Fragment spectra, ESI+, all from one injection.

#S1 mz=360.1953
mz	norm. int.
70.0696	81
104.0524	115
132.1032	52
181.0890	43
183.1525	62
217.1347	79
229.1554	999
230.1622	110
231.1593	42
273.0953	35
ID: Likely formula C16H29N3O4S ([M+H]+, ion C16H30N3O4S+). Confidence 0.74. It comes off at 2.3 min.
Peaks:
104.0524 C4H10NS+
132.1032 C6H14NO2+
181.0890 C7H17O3S+
229.1554 C11H21N2O3+
Candidates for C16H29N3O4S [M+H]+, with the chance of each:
35% Met-Pro-Ile, CCC(C)C(NC(=O)C1CCCN1C(=O)C(N)CCSC)C(=O)O
21% CSCCC(N)C(=O)N1CCC(C(=O)NC(C(=O)O)C(C)C)CC1
6% Met-Pro-Leu, CSCCC(N)C(=O)N1CCCC1C(=O)NC(CC(C)C)C(=O)O
38% none of these

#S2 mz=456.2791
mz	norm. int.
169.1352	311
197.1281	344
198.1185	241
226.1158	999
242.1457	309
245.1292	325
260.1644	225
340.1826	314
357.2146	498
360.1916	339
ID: Ion formula probably C21H38N5O6+. A better scan would help confirm this. Confidence 0.72. It comes off at 2.3 min.
Peaks:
169.1352 C9H17N2O+
197.1281 C10H17N2O2+
226.1158 C5H16N5O5+
242.1457 C6H20N5O5+
245.1292 C14H17N2O2+
260.1644 C16H22NO2+
340.1826 C16H26N3O5+
357.2146 C16H29N4O5+ (loss of C5H9NO)
Candidates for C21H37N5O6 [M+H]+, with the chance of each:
9% CC(C)CC(NC(=O)C(CCC(N)=O)NC(=O)C1CCCN1C(=O)C(N)C(C)C)C(=O)O (in silico)
3% CCC(C)C(NC(=O)C(CCC(N)=O)NC(=O)C1CCCN1C(=O)C(N)C(C)C)C(=O)O (in silico)
88% none of these

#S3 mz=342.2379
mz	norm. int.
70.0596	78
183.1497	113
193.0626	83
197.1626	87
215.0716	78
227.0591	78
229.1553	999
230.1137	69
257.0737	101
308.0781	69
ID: Tentatively diprotin A, CCC(C)C(N)C(=O)N1CCCC1C(=O)NC(C(=O)O)C(C)CC or a related isomer (C17H31N3O4, [M+H]+). A better scan would help confirm this. Confidence 0.54. It comes off at 2.3 min.
Peaks:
183.1497 C10H19N2O+
197.1626 C11H21N2O+
229.1553 C11H21N2O3+
230.1137 C9H16N3O4+
Candidates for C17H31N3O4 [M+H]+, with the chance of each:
28% diprotin A, CCC(C)C(N)C(=O)N1CCCC1C(=O)NC(C(=O)O)C(C)CC
6% Ile-Pro-Leu, CCC(C)C(N)C(=O)N1CCCC1C(=O)NC(CC(C)C)C(=O)O
4% Leu-Pro-Ile, CCC(C)C(NC(=O)C1CCCN1C(=O)C(N)CC(C)C)C(=O)O
62% none of these

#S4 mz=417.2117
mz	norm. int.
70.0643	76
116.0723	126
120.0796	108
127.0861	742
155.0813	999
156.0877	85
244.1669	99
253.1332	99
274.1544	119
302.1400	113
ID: Likely formula C21H28N4O5 ([M+H]+, ion C21H29N4O5+). A better scan would help confirm this. Confidence 0.78. It comes off at 2.4 min.
Peaks:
70.0643 C4H8N+
116.0723 C5H10NO2+
120.0796 C8H10N+
127.0861 C6H11N2O+
155.0813 C7H11N2O2+
253.1332 C16H17N2O+
274.1544 C15H20N3O2+
302.1400 C17H20NO4+
Candidates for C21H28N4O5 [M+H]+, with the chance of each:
10% NCC(=O)N1CCCC1C(=O)NC(Cc1ccccc1)C(=O)N1CCCC1C(=O)O (in silico)
90% none of these

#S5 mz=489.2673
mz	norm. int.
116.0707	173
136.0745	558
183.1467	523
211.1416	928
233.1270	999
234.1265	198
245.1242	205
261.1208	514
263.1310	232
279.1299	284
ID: Tentatively CC(C)CC(N)C(=O)N1CCCC1C(=O)NC(Cc1ccc(O)cc1)C(=O)N1CCCC1C(=O)O or a related isomer (C25H36N4O6, [M+H]+). Confidence 0.52. It comes off at 2.4 min.
Peaks:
116.0707 C5H10NO2+
234.1265 C17H16N+
245.1242 C9H17N4O4+
263.1310 C16H15N4+
279.1299 C9H19N4O6+
Candidates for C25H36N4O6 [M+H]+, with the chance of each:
34% CC(C)CC(N)C(=O)N1CCCC1C(=O)NC(Cc1ccc(O)cc1)C(=O)N1CCCC1C(=O)O
6% CCC(C)C(N)C(=O)N1CCCC1C(=O)NC(Cc1ccc(O)cc1)C(=O)N1CCCC1C(=O)O (in silico)
60% none of these

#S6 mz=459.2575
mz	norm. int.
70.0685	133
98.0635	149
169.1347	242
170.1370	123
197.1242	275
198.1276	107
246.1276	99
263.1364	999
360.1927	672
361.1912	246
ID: Ion formula probably C24H35N4O5+. A better scan would help confirm this. Confidence 0.72. It comes off at 2.4 min.
Peaks:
169.1347 C9H17N2O+
197.1242 C5H17N4O4+
246.1276 C18H16N+
360.1927 C19H26N3O4+ (loss of C5H9NO)
Candidates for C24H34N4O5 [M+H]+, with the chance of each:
7% CC(C)C(N)C(=O)N1CCCC1C(=O)N1CCCC1C(=O)NC(Cc1ccccc1)C(=O)O (in silico)
3% CC(C)C(NC(=O)C1CCCN1)C(=O)N1CCCC1C(=O)NC(Cc1ccccc1)C(=O)O (in silico)
90% none of these

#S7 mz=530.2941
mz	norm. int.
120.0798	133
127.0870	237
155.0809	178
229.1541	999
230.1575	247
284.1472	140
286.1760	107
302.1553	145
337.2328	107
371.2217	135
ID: Tentatively CCC(C)C(NC(=O)C1CCCN1C(=O)CNC(=O)C1CCCN1C(=O)C(N)Cc1ccccc1)C(=O)O or a related isomer (C27H39N5O6, [M+H]+). A better scan would help confirm this. Confidence 0.51. It comes off at 2.4 min.
Peaks:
120.0798 C8H10N+
127.0870 C6H11N2O+
155.0809 C7H11N2O2+
229.1541 C11H21N2O3+
286.1760 C13H24N3O4+
337.2328 C15H33N2O6+
Candidates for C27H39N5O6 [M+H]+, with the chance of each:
29% CCC(C)C(NC(=O)C1CCCN1C(=O)CNC(=O)C1CCCN1C(=O)C(N)Cc1ccccc1)C(=O)O
7% CC(C)CC(NC(=O)C1CCCN1C(=O)CNC(=O)C1CCCN1C(=O)C(N)Cc1ccccc1)C(=O)O (in silico)
3% CCC(C)C(NC(=O)C1CCCN1C(=O)C(Cc1ccccc1)NC(=O)C1CCCN1C(=O)CN)C(=O)O
61% none of these

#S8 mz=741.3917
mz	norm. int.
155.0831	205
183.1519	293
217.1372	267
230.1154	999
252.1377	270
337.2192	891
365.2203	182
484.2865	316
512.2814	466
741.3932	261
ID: Tentatively CCC(C)C(NC(=O)C1CCCN1C(=O)CNC(=O)C1CCCN1C(=O)C(N)Cc1ccccc1)C(=O)N1CCCC1C(=O)NC(CC(N)=O)C(=O)O or a related isomer (C36H52N8O9, [M+H]+). Confidence 0.65. It comes off at 2.6 min.
Peaks:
155.0831 C7H11N2O2+
252.1377 C17H18NO+
741.3932 C36H53N8O9+ precursor
Candidates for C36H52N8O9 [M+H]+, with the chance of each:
65% CCC(C)C(NC(=O)C1CCCN1C(=O)CNC(=O)C1CCCN1C(=O)C(N)Cc1ccccc1)C(=O)N1CCCC1C(=O)NC(CC(N)=O)C(=O)O
35% none of these

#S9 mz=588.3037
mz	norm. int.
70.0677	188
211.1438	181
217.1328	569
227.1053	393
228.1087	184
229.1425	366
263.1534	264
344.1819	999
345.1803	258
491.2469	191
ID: Likely formula C29H41N5O8 ([M+H]+, ion C29H42N5O8+). A better scan would help confirm this. Confidence 0.86. It comes off at 2.6 min.
Peaks:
211.1438 C11H19N2O2+
217.1328 C13H17N2O+
227.1053 C15H15O2+
263.1534 C18H19N2+
491.2469 C24H35N4O7+ (loss of C5H7NO)

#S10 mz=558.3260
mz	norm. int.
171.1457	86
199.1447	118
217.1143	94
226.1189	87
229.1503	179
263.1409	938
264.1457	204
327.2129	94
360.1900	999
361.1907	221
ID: Likely CC(C)C(N)C(=O)NC(C(=O)N1CCCC1C(=O)N1CCCC1C(=O)NC(Cc1ccccc1)C(=O)O)C(C)C or a close isomer (C29H43N5O6, [M+H]+). A better scan would help confirm this. Confidence 0.74. It comes off at 2.6 min.
Peaks:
199.1447 C10H19N2O2+
226.1189 C10H16N3O3+
327.2129 C18H31O5+
Candidates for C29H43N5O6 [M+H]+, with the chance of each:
74% CC(C)C(N)C(=O)NC(C(=O)N1CCCC1C(=O)N1CCCC1C(=O)NC(Cc1ccccc1)C(=O)O)C(C)C
26% none of these

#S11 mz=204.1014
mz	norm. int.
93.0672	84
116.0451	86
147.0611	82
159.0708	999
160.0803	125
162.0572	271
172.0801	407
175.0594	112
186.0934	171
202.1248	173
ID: Ion formula probably C12H14NO2+. A better scan would help confirm this. Some main peaks are unassigned, so the spectrum may be mixed. It comes off at 2.7 min.

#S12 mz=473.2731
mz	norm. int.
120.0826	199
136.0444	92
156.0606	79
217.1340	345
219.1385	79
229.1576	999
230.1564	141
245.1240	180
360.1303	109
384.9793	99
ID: Likely formula C25H36N4O5 ([M+H]+, ion C25H37N4O5+). A better scan would help confirm this. Confidence 0.75. It comes off at 2.7 min.
Peaks:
120.0826 C8H10N+
217.1340 C13H17N2O+
229.1576 C16H21O+
230.1564 C15H20NO+
245.1240 C9H17N4O4+
Candidates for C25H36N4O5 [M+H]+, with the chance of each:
14% CCC(C)C(NC(=O)C1CCCN1C(=O)C(Cc1ccccc1)NC(=O)C1CCCN1)C(=O)O (in silico)
86% none of these

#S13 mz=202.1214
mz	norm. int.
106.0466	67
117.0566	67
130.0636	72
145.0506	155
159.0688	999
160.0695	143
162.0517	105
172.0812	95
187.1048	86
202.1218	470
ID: Ion formula probably C13H16NO+. A better scan would help confirm this. Confidence 0.67. It comes off at 2.8 min.
Peaks:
130.0636 C9H8N+ (loss of C4H8O)
202.1218 C13H16NO+ precursor
Candidates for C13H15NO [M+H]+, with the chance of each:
40% 2-butyl-1H-quinolin-4-one, CCCCc1cc(=O)c2ccccc2[nH]1
4% 2-(2-methylpropyl)-1H-quinolin-4-one, CC(C)Cc1cc(=O)c2ccccc2[nH]1
56% none of these

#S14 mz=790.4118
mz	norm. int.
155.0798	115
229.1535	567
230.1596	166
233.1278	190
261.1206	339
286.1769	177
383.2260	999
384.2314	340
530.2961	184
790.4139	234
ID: Tentatively CCC(C)C(NC(=O)C1CCCN1C(=O)CNC(=O)C1CCCN1C(=O)C(Cc1ccccc1)NC(=O)C1CCCN1C(=O)C(N)Cc1ccc(O)cc1)C(=O)O or a related isomer (C41H55N7O9, [M+H]+). Confidence 0.66. It comes off at 2.9 min.
Peaks:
229.1535 C11H21N2O3+
233.1278 C13H17N2O2+
790.4139 C41H56N7O9+ precursor
Candidates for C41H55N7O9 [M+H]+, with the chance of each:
66% CCC(C)C(NC(=O)C1CCCN1C(=O)CNC(=O)C1CCCN1C(=O)C(Cc1ccccc1)NC(=O)C1CCCN1C(=O)C(N)Cc1ccc(O)cc1)C(=O)O
3% CC(C)CC(NC(=O)C1CCCN1C(=O)CNC(=O)C1CCCN1C(=O)C(Cc1ccccc1)NC(=O)C1CCCN1C(=O)C(N)Cc1ccc(O)cc1)C(=O)O (in silico)
31% none of these

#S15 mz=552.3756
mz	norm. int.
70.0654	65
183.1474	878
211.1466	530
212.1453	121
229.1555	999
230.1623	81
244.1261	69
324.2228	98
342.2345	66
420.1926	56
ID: Likely formula C28H49N5O6 ([M+H]+, ion C28H50N5O6+). Confidence 0.77. It comes off at 3.0 min.
Peaks:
70.0654 C4H8N+
212.1453 C15H18N+
229.1555 C11H21N2O3+
230.1623 C9H20N5O2+
244.1261 C5H18N5O6+
324.2228 C12H30N5O5+
342.2345 C12H32N5O6+
Candidates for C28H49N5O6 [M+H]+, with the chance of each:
15% CC(C)CC(N)C(=O)N1CCCC1C(=O)NC(CC(C)C)C(=O)N1CCCC1C(=O)NC(CC(C)C)C(=O)O
3% CCC(C)C(N)C(=O)N1CCCC1C(=O)NC(C(=O)N1CCCC1C(=O)NC(C(=O)O)C(C)CC)C(C)CC (in silico)
82% none of these

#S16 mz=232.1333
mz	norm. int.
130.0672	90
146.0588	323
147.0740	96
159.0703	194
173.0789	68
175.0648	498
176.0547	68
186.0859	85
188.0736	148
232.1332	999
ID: Ion formula probably C14H18NO2+. A better scan would help confirm this. It comes off at 3.4 min.

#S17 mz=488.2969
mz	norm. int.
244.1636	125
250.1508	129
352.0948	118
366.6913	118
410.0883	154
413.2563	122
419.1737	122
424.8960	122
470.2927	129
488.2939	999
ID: Ion formula probably C26H43NNaO6+. A better scan would help confirm this. It comes off at 3.6 min.

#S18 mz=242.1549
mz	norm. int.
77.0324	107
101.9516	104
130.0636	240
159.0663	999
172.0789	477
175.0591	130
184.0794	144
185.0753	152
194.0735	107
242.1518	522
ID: Ion formula probably C16H20NO+. It comes off at 3.6 min.

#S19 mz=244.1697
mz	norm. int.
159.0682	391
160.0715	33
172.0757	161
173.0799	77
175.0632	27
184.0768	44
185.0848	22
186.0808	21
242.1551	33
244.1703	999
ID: Likely HHQ, CCCCCCCc1cc(=O)c2ccccc2[nH]1 (C16H21NO, [M+H]+). Likely class: Quinolines and derivatives. Confidence 0.86. It comes off at 3.8 min.
Peaks:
172.0757 C11H10NO+ (loss of C5H12)
244.1703 C16H22NO+ precursor
Candidates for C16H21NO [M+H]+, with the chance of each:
86% HHQ, CCCCCCCc1cc(=O)c2ccccc2[nH]1
14% none of these

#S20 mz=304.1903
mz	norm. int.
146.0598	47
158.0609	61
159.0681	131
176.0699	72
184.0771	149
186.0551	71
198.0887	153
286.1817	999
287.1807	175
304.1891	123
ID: Ion formula probably C18H26NO3+. Confidence 0.61. It comes off at 3.9 min.
Peaks:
146.0598 C9H8NO+
158.0609 C10H8NO+
176.0699 C10H10NO2+
286.1817 C18H24NO2+ (loss of H2O)
304.1891 C18H26NO3+ precursor

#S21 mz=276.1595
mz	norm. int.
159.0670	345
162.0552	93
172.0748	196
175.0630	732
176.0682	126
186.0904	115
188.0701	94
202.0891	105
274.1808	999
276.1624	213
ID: Ion formula probably C16H22NO3+. A better scan would help confirm this. Confidence 0.59. It comes off at 4.2 min.
Peaks:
162.0552 C9H8NO2+
172.0748 C11H10NO+
186.0904 C12H12NO+ (loss of C4H10O2)
188.0701 C11H10NO2+ (loss of C5H12O)
276.1624 C16H22NO3+ precursor
Candidates, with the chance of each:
8% 2-heptyl-1,3-dihydroxyquinolin-4-one, CCCCCCCc1c(O)c(=O)c2ccccc2n1O as [M+H]+
6% 1-hydroxy-2-(7-hydroxyheptyl)quinolin-1-ium-4-ol, OCCCCCCCc1cc(O)c2ccccc2[n+]1O as [M+H]+
6% 3-hydroxy-2-(7-hydroxyheptyl)-1H-quinolin-4-one, OCCCCCCCc1nc2ccccc2c(O)c1O as [M+H]+ (in silico)
80% none of these

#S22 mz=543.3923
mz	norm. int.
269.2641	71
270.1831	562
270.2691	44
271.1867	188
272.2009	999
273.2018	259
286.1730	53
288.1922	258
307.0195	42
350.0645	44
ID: Ion formula probably C36H51N2O2+. Confidence 0.87. It comes off at 4.5 min.
Peaks:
270.1831 C18H24NO+
272.2009 C18H26NO+

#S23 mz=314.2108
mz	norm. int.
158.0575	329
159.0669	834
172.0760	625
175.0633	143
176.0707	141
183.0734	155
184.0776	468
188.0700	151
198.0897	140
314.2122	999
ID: Likely formula C20H27NO2 ([M+H]+, ion C20H28NO2+). Likely class: Quinolines and derivatives. Confidence 0.90. It comes off at 4.6 min.
Peaks:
172.0760 C11H10NO+
176.0707 C10H10NO2+
184.0776 C12H10NO+
188.0700 C11H10NO2+
198.0897 C13H12NO+
314.2122 C20H28NO2+ precursor
Candidates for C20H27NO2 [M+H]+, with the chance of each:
30% 2-((Z)-undec-4'-enyl)-4-hydroxyquinoline N-oxide, CCCCCCC=CCCCc1cc(O)c2ccccc2[n+]1[O-]
70% none of these

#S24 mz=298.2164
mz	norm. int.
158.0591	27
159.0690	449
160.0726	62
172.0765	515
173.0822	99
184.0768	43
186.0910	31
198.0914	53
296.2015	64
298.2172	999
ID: Tentatively CCCCCCCCC=CCc1cc(=O)c2ccccc2[nH]1 or a related isomer (C20H27NO, [M+H]+). Likely class: Quinolines and derivatives. Confidence 0.52. It comes off at 4.7 min.
Peaks:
158.0591 C10H8NO+
172.0765 C11H10NO+
184.0768 C12H10NO+
186.0910 C12H12NO+
198.0914 C13H12NO+
298.2172 C20H28NO+ precursor
Candidates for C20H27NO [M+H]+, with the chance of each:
52% CCCCCCCCC=CCc1cc(=O)c2ccccc2[nH]1
6% 2-[(E)-dec-1-enyl]-1-methylquinolin-4-one, CCCCCCCCC=Cc1cc(=O)c2ccccc2n1C
4% 2-octyl-1-prop-1-enylquinolin-4-one, CC=Cn1c(CCCCCCCC)cc(=O)c2ccccc21
38% none of these

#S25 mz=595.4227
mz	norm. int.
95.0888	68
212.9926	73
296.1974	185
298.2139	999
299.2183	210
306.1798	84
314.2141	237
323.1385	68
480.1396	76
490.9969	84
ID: Ion formula probably C40H55N2O2+. A better scan would help confirm this. Confidence 0.74. It comes off at 4.7 min.
Peaks:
296.1974 C20H26NO+
298.2139 C20H28NO+
314.2141 C20H28NO2+

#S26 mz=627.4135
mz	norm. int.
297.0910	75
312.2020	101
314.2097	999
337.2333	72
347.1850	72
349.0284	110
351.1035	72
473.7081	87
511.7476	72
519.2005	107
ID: Ion formula probably C40H55N2O4+. This ion alone may not settle the call. Confidence 0.52. It comes off at 4.7 min.
Peaks:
297.0910 C21H13O2+
314.2097 C20H28NO2+
337.2333 C20H33O4+

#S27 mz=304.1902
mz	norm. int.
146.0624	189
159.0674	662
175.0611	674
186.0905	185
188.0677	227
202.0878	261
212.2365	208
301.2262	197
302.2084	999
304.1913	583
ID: Ion formula probably C18H26NO3+. It comes off at 4.7 min.

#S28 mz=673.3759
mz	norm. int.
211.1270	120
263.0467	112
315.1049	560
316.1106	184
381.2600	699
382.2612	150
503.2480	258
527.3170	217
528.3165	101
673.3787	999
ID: Tentatively Rha-Rha-C10-C10, CCCCCCCC(CC(=O)O)OC(=O)CC(CCCCCCC)OC1OC(C)C(O)C(O)C1OC1OC(C)C(O)C(O)C1O or a related isomer (C32H58O13, [M+Na]+). Confidence 0.62. It comes off at 4.9 min.
Peaks:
527.3170 C26H48NaO9+
673.3787 C32H58NaO13+ precursor
Candidates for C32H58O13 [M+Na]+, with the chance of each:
62% Rha-Rha-C10-C10, CCCCCCCC(CC(=O)O)OC(=O)CC(CCCCCCC)OC1OC(C)C(O)C(O)C1OC1OC(C)C(O)C(O)C1O
6% CCCCCCCC(CC(=O)O)OC(=O)CC(CCCCCCC)OC1OC(C)C(O)C(OC2OC(C)C(O)C(O)C2O)C1O
5% CCCCCCCC(CC(=O)O)OC(=O)CC(CCCCCCC)OC1(OC2OC(C)C(O)C(O)C2O)COC(C)C(O)C1O
4% CCCCCC(C)C(CC(=O)O)OC(=O)CC(OC1OC(C)C(O)C(O)C1OC1OC(C)C(O)C(O)C1O)C(C)CCCCC
23% none of these

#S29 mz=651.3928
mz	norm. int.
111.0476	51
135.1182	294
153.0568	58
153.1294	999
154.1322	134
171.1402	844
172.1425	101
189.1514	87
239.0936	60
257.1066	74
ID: The ion is C32H59O13+. Some main peaks are unassigned, so the spectrum may be mixed. It comes off at 4.9 min.

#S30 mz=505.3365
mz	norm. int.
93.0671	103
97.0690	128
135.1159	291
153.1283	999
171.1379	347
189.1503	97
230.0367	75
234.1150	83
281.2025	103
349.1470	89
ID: Likely Rha-C10-C10, CCCCCCCC(CC(=O)O)OC(=O)CC(CCCCCCC)OC1OC(C)C(O)C(O)C1O or a close isomer (C26H48O9, [M+H]+). Confidence 0.74. It comes off at 4.9 min.
Peaks:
135.1159 C10H15+
153.1283 C10H17O+
171.1379 C10H19O2+
189.1503 C10H21O3+
349.1470 C15H25O9+
Candidates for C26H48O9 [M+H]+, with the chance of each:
74% Rha-C10-C10, CCCCCCCC(CC(=O)O)OC(=O)CC(CCCCCCC)OC1OC(C)C(O)C(O)C1O
26% none of these

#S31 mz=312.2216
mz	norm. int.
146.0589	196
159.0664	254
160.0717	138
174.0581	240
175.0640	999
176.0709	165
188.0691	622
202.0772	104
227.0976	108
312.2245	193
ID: Reads as calcium adduct ion (CaC16H34NO2+). Confidence 0.52. It comes off at 5.0 min.

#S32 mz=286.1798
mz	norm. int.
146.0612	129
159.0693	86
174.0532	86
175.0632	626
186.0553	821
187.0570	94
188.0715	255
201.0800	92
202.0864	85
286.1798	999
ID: Reads as calcium adduct ion (CaC15H29NNa+). Confidence 0.79. It comes off at 5.0 min.

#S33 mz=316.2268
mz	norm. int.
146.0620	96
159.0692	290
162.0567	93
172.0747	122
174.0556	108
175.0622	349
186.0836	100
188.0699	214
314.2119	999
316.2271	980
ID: Likely formula C20H29NO2 ([M+H]+, ion C20H30NO2+). It comes off at 5.0 min.

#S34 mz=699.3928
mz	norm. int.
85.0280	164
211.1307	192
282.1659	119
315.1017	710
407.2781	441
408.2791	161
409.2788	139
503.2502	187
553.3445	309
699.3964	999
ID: Likely formula C34H60O13 ([M+Na]+, ion C34H60NaO13+). A better scan would help confirm this. Confidence 0.72. It comes off at 5.2 min.
Peaks:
85.0280 C4H5O2+
409.2788 C20H41O8+
699.3964 C34H60NaO13+ precursor

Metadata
Sample origin: Pseudomonas aeruginosa
Mass spectrometer: microTOF LC
Study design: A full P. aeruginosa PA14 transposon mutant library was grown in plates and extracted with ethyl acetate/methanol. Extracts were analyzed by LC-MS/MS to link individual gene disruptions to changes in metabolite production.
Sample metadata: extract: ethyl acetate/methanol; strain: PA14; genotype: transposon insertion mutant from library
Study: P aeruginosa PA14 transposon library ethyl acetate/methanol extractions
Tags: proteomics
